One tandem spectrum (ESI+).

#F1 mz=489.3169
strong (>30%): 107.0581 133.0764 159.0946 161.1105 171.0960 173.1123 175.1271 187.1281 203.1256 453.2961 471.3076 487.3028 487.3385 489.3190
By mass alone: 133.0764 C8H9N2+. RT = 3.8 min

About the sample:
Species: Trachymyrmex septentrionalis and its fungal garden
Instrument: impact HD
Sample: extract: dichloromethane:methanol 2:1; latitude and longitude as deposited: 39.87 N, 74.53 W; material: fungus garden
Data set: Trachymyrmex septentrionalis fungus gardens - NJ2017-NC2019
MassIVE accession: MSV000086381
